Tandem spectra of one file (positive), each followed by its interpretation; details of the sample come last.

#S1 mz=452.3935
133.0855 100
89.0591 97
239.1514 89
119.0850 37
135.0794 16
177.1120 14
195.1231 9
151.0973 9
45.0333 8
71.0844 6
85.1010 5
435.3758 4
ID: [M+NH4]+ of C24H50O6; probably CCCCCCCCCCCCCCOCCOCCOCCOCCOCCO or a near isomer. Class: Organooxygen compounds. Eluted at 0.6 min.
Peaks:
m/z 195.1231 C8H19O5+
m/z 151.0973 C6H15O4+
m/z 135.0794 C9H11O+
m/z 119.0850 C9H11+
m/z 85.1010 C6H13+
m/z 71.0844 C5H11+
m/z 45.0333 C2H5O+
Chance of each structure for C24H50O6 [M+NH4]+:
CCCCCCCCCCCCCCOCCOCCOCCOCCOCCO, p=0.73
not listed, p=0.27

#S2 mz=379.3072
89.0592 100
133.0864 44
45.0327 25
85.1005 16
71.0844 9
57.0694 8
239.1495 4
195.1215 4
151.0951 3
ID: Tentatively 2-[2-[2-[2-(2-decoxyethoxy)ethoxy]ethoxy]ethoxy]ethanol, CCCCCCCCCCOCCOCCOCCOCCOCCO or a related isomer (C20H42O6, [M+H]+). Class: Organooxygen compounds. Eluted at 0.6 min.
Peaks:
m/z 239.1495 C10H23O6+ (C10H20 lost)
m/z 133.0864 C6H13O3+
m/z 89.0592 C4H9O2+
m/z 85.1005 C6H13+
m/z 71.0844 C5H11+
m/z 57.0694 C4H9+
m/z 45.0327 C2H5O+
Chance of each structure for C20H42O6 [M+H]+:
2-[2-[2-[2-(2-decoxyethoxy)ethoxy]ethoxy]ethoxy]ethanol, CCCCCCCCCCOCCOCCOCCOCCOCCO, p=0.60
CCCCCCC(C)CCOCCOCCOCCOCCOCCO, p=0.03
not listed, p=0.37

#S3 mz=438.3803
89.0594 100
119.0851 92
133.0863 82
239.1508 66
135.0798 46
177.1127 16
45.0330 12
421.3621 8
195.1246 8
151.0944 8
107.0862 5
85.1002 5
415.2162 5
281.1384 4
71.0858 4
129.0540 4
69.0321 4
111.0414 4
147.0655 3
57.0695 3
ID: Fragments with one fitting formula: 107.0862 C8H11+, 89.0594 C4H9O2+, 85.1002 C6H13+, 45.0330 C2H5O+. Commonly read as 89.0594 (polyethylene glycol unit), though other structures fit. Eluted at 0.6 min.

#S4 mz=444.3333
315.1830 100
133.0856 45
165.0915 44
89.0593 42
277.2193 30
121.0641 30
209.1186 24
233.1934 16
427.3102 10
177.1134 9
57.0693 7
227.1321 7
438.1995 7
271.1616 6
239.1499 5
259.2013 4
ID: Ion formula C24H46NO6+; adduct and structure open. Class: Benzene and substituted derivatives. Eluted at 0.6 min.
Peaks:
m/z 165.0915 C10H13O2+
m/z 121.0641 C8H9O+
m/z 57.0693 C4H9+

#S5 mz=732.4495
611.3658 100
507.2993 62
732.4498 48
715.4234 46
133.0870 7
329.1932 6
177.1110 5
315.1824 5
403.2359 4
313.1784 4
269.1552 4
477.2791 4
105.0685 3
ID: Tentative formulas, best first: C41H67NO8P+ 0.20; C43H62N3O7+ 0.18. Precursor loses NH3 to 715.4234. Eluted at 0.6 min.

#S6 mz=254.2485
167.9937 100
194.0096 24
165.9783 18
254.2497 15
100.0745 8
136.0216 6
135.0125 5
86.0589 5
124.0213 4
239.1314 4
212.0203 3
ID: Tentative composition C16H32NO+. Another ion of the same compound would help confirm this. Much of the strong signal is not assigned to this ion. Eluted at 0.6 min.

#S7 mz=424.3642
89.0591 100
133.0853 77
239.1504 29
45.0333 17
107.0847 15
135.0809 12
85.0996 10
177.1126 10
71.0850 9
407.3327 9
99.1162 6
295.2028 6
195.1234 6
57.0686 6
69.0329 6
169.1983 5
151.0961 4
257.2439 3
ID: [M+NH4]+ of C22H46O6; probably Laureth-5, CCCCCCCCCCCCOCCOCCOCCOCCOCCO or a near isomer. Class: Organooxygen compounds. Eluted at 0.6 min.
Peaks:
m/z 407.3327 C22H47O6+ (NH3 lost)
m/z 135.0809 C9H11O+
m/z 107.0847 C8H11+
m/z 99.1162 C7H15+
m/z 85.0996 C6H13+
m/z 71.0850 C5H11+
m/z 69.0329 C4H5O+
m/z 57.0686 C4H9+
m/z 45.0333 C2H5O+
Chance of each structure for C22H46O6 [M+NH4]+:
Laureth-5, CCCCCCCCCCCCOCCOCCOCCOCCOCCO, p=0.79
not listed, p=0.21

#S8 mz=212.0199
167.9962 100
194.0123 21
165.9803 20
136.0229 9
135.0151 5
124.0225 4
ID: Tentative formulas, best first: C5H10NO6S+ 0.60; C8H7ClN3O2+ 0.37. Under C5H10NO6S+: main product ions: 194.0123 C5H8NO5S+, 167.9962 C3H6NO5S+, 165.9803 C3H4NO5S+, 136.0229 C3H6NO5+. Eluted at 0.6 min.

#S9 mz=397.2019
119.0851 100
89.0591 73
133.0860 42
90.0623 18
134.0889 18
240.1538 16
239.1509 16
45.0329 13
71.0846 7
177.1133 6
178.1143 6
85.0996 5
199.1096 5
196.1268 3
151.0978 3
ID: Fragments with one fitting formula: 89.0591 C4H9O2+, 71.0846 C5H11+, 45.0329 C2H5O+. Commonly read as 89.0591 (polyethylene glycol unit), though other structures fit. Eluted at 0.6 min.

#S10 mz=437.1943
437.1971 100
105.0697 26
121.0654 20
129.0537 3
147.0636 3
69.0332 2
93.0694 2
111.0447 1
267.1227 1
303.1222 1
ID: Tentative formulas, best first: C26H29O6+ 0.26. Eluted at 0.6 min.

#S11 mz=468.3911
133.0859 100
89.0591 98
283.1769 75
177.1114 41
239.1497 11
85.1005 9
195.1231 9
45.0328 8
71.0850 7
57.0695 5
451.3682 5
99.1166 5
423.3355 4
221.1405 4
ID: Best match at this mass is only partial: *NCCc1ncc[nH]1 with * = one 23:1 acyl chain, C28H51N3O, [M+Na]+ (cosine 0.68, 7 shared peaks). Fragments with one fitting formula: 89.0591 C4H9O2+, 85.1005 C6H13+, 71.0850 C5H11+, 57.0695 C4H9+, 45.0328 C2H5O+. Commonly read as 89.0591 (polyethylene glycol unit), though other structures fit. Eluted at 0.6 min.

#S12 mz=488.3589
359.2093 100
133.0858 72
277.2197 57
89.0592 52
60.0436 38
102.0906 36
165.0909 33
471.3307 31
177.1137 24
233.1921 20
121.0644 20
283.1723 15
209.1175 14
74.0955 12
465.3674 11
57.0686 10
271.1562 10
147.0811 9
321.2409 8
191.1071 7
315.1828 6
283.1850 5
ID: Ion formula C26H50NO7+; adduct and structure open. Class: Benzene and substituted derivatives. Eluted at 0.6 min.
Peaks:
m/z 471.3307 C26H47O7+ (NH3 lost)
m/z 283.1723 C12H27O7+
m/z 209.1175 C12H17O3+
m/z 191.1071 C12H15O2+
m/z 165.0909 C10H13O2+
m/z 147.0811 C10H11O+
m/z 121.0644 C8H9O+
m/z 57.0686 C4H9+

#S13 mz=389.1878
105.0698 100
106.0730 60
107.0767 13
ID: Tentative formulas, best first: C21H29N2O3S+ 0.11. Eluted at 0.6 min.

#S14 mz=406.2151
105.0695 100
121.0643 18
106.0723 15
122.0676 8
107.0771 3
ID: Tentative composition C24H28N3O3+. Eluted at 0.6 min.
Peaks:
m/z 121.0643 C8H9O+
m/z 105.0695 C8H9+

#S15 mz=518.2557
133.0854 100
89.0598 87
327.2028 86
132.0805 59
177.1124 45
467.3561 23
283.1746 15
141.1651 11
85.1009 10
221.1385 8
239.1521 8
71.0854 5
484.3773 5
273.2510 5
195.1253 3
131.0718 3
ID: Tentative formulas, best first: C24H40NO11+ 0.22. Fragments with one fitting formula: 89.0598 C4H9O2+, 85.1009 C6H13+, 71.0854 C5H11+. Commonly read as 89.0598 (polyethylene glycol unit), though other structures fit. Eluted at 0.6 min.

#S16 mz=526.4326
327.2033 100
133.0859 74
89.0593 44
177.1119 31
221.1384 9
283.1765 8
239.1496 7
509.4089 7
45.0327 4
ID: C27H60NO8+; most likely C27H56O8 as [M+NH4]+. No structure assigned. Class: Organooxygen compounds. Eluted at 0.6 min.
Peaks:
m/z 45.0327 C2H5O+
Chance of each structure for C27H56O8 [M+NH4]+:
CCCCCCCCCCCCCOCCOCCOCCOCCOCCOCCOCCO, p=0.19
CCCCCCCCCCCC(C)OCCOCCOCCOCCOCCOCCOCCO (in silico), p=0.10
not listed, p=0.71

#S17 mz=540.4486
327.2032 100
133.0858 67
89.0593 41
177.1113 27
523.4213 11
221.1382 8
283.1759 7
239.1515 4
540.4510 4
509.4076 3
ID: Tentatively CCCCCCCCCCCCCCOCCOCCOCCOCCOCCOCCOCCO or a related isomer (C28H58O8, [M+NH4]+). Class: Organooxygen compounds. Eluted at 0.6 min.
Peaks:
m/z 523.4213 C28H59O8+ (NH3 lost)
m/z 327.2032 C14H31O8+
Chance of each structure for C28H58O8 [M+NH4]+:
CCCCCCCCCCCCCCOCCOCCOCCOCCOCCOCCOCCO, p=0.59
not listed, p=0.41

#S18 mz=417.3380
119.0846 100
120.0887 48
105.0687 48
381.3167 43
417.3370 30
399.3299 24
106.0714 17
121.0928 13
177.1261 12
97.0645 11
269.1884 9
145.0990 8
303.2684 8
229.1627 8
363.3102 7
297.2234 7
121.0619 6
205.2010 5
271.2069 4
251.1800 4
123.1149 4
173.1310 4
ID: Tentative composition C27H45O3+. Another ion of the same compound would help confirm this. Eluted at 0.6 min.
Peaks:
m/z 417.3370 C27H45O3+ (precursor)
m/z 381.3167 C27H41O+ (2 H2O lost)
m/z 303.2684 C21H35O+ (C6H10O2 lost)
m/z 271.2069 C19H27O+ (C8H18O2 lost)
m/z 177.1261 C12H17O+
m/z 145.0990 C11H13+
m/z 119.0846 C9H11+
m/z 105.0687 C8H9+
m/z 97.0645 C6H9O+

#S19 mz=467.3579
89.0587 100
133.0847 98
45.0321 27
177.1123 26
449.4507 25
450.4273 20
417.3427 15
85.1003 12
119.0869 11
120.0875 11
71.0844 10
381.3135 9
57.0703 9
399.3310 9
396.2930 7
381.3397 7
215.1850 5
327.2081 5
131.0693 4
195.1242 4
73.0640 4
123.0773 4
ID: Tentative composition C24H51O8+. Eluted at 0.6 min.
Peaks:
m/z 177.1123 C8H17O4+
m/z 133.0847 C6H13O3+
m/z 131.0693 C6H11O3+
m/z 89.0587 C4H9O2+
m/z 85.1003 C6H13+
m/z 71.0844 C5H11+
m/z 57.0703 C4H9+
m/z 45.0321 C2H5O+
Chance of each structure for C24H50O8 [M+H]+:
CCCCCCCCCCOCCOCCOCCOCCOCCOCCOCCO, p=0.49
not listed, p=0.51

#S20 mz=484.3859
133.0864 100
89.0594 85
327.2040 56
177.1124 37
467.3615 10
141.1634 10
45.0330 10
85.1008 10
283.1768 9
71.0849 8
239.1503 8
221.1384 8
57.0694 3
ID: Tentatively CCCCCCCCCCOCCOCCOCCOCCOCCOCCOCCO or a related isomer (C24H50O8, [M+NH4]+). Class: Organooxygen compounds. Eluted at 0.6 min.
Peaks:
m/z 221.1384 C10H21O5+
m/z 177.1124 C8H17O4+
m/z 141.1634 C10H21+
m/z 133.0864 C6H13O3+
m/z 89.0594 C4H9O2+
m/z 85.1008 C6H13+
m/z 71.0849 C5H11+
m/z 45.0330 C2H5O+
Chance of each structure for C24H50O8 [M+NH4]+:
CCCCCCCCCCOCCOCCOCCOCCOCCOCCOCCO, p=0.65
not listed, p=0.35

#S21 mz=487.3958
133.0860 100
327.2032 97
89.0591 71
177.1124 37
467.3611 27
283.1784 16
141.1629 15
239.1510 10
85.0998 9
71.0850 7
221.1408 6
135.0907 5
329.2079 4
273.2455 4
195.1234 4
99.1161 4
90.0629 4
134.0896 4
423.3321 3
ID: Fragments with one fitting formula: 141.1629 C10H21+, 89.0591 C4H9O2+, 85.0998 C6H13+, 71.0850 C5H11+. Commonly read as 89.0591 (polyethylene glycol unit), though other structures fit. Eluted at 0.6 min.

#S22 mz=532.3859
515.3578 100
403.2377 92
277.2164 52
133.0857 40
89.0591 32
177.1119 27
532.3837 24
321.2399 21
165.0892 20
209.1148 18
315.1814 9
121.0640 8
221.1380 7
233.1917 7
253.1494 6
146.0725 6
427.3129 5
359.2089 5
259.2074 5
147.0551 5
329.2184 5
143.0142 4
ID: [M+NH4]+ of C28H50O8, probably CC(C)(C)CC(C)(C)c1ccc(OCCOCCOCCOCCOCCOCCOCCO)cc1. Class: Benzene and substituted derivatives. Eluted at 0.6 min.
Peaks:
m/z 532.3837 C28H54NO8+ (precursor)
m/z 515.3578 C28H51O8+ (NH3 lost)
m/z 315.1814 C16H27O6+
m/z 277.2164 C18H29O2+ from *CCOCCOc1ccc(C(C)(C)CC(C)(C)C)cc1
m/z 209.1148 C12H17O3+
m/z 165.0892 C10H13O2+
m/z 121.0640 C8H9O+
Chance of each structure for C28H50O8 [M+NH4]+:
CC(C)(C)CC(C)(C)c1ccc(OCCOCCOCCOCCOCCOCCOCCO)cc1, p=0.71
CCCCCC(C)(C)c1ccc(OCCOCCOCCOCCOCCOCCOCCO)cc1, p=0.03
not listed, p=0.26

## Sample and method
Study design: Metabolites in vinegar were profiled by UPLC-QTOF-MS.
Preparation in this study: UPLC-QTOF-MS of vinegar, positive mode.
This injection: method: positive mode UPLC-QTOF; run type: pooled QC
Dataset: Analysis of metabolites in vinegar using UPLC-Qtof-MS
